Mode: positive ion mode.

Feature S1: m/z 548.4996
475.4134 (100, C31H55O3+ (C4H11N lost)), 548.5027 (91, C35H66NO3+ precursor), 419.3510 (82, C27H47O3+ (C8H19N lost)), 149.0588 (35), 167.0696 (19, C9H11O3+), 531.4766 (16, C35H63O3+ (NH3 lost)), 107.0495 (14, C7H7O+), 163.1119 (6, C11H15O+), 489.2506 (6), 102.1286 (4), 205.1232 (3), 317.1038 (3), 88.1129 (3), 219.1752 (2), 121.0646 (1), 461.2508 (1), 461.2869 (1)
Interpretation: [M+NH4]+ of C35H62O3; probably Irganox 1076, CCCCCCCCCCCCCCCCCCOC(=O)CCc1cc(C(C)(C)C)c(O)c(C(C)(C)C)c1 or a near isomer. Class: Fatty Acyls. RT 986 s.
Structure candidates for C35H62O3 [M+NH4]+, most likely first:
0.43 Irganox 1076, CCCCCCCCCCCCCCCCCCOC(=O)CCc1cc(C(C)(C)C)c(O)c(C(C)(C)C)c1
0.03 octadecyl 3-(2,3-ditert-butyl-4-hydroxyphenyl)propanoate, CCCCCCCCCCCCCCCCCCOC(=O)CCc1ccc(O)c(C(C)(C)C)c1C(C)(C)C
0.54 other

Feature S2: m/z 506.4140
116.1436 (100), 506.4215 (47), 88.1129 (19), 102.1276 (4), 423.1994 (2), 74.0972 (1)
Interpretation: By mass alone: 116.1436 C7H18N+, 88.1129 C5H14N+. Formula: undetermined. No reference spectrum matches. RT 999 s.

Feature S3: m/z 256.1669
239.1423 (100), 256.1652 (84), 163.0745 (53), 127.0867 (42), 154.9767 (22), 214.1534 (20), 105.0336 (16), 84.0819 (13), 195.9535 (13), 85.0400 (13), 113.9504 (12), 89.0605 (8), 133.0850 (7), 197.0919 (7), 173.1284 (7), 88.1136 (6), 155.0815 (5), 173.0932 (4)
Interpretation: By mass alone: 89.0605 C4H9O2+, 85.0400 C3H5N2O+. Formula: undetermined. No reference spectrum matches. RT 1010 s.

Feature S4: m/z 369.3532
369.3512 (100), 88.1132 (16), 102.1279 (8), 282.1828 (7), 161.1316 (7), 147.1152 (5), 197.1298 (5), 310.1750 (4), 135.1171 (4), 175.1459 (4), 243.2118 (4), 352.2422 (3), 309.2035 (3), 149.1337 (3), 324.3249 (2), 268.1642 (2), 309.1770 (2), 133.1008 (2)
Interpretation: Tentative composition C27H45+. This scan alone may not settle the call. RT 1019 s.

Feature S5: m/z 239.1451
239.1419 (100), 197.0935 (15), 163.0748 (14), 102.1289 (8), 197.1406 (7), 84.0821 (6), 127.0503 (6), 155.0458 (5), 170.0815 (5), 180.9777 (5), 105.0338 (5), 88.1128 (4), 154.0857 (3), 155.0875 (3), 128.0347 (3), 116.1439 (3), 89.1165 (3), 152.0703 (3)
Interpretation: Formula: undetermined. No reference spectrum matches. RT 1036 s.

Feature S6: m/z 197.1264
197.1287 (100, C10H17N2O2+ precursor), 113.0350 (42, C4H5N2O2+ (C6H12 lost)), 155.0816 (41, C7H11N2O2+ (C3H6 lost)), 155.9749 (15), 155.1177 (9, C8H15N2O+ (C2H2O lost)), 114.9509 (8), 88.1141 (7), 138.0936 (5), 137.1057 (5), 141.0914 (4, C8H13O2+ (C2H4N2 lost)), 113.0698 (4), 113.9509 (4), 84.0829 (3), 179.1048 (3), 112.0529 (3), 72.9387 (2), 155.0448 (2), 74.0993 (2)
Interpretation: C10H17N2O2+; most likely C10H16N2O2 as [M+H]+. No structure assigned. RT 1040 s.

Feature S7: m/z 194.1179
194.1176 (100, C11H16NO2+ precursor), 135.0439 (47, C8H7O2+ (C3H9N lost)), 107.0496 (21, C7H7O+ (C4H9NO lost)), 135.0905 (7), 152.0800 (4), 77.0404 (4), 58.0674 (3), 108.0801 (1), 79.0550 (1), 110.0715 (1), 119.0559 (1), 166.1321 (1), 152.1188 (1), 153.0302 (1), 106.0677 (1), 134.0627 (1), 159.0685 (1), 133.9717 (1)
Interpretation: The ion is C11H16NO2+. This scan alone may not settle the call. RT 1065 s.

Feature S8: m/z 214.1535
214.1550 (100, C10H20N3O2+ precursor), 197.1285 (50, C10H17N2O2+ (NH3 lost)), 127.0866 (39, C6H11N2O+ (C4H9NO lost)), 155.0817 (24, C7H11N2O2+ (C3H9N lost)), 113.0344 (22, C4H5N2O2+ (C6H15N lost)), 85.0408 (19), 127.0362 (12), 172.9866 (5), 88.1130 (5, C5H14N+ (C5H6N2O2 lost)), 172.1451 (4, C8H18N3O+ (C2H2O lost)), 172.1101 (4), 128.0900 (3), 131.0794 (3), 101.1088 (3), 197.1587 (3), 84.0816 (2, C5H10N+ (C5H10N2O2 lost)), 102.0918 (2, C5H12NO+ (C5H8N2O lost)), 154.9765 (2)
Interpretation: Tentative composition C10H20N3O2+. RT 1066 s.

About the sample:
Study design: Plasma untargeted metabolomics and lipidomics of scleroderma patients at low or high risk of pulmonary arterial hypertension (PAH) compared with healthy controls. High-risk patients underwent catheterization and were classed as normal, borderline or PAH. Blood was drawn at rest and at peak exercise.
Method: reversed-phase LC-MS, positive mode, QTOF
Run type: pooled QC
Data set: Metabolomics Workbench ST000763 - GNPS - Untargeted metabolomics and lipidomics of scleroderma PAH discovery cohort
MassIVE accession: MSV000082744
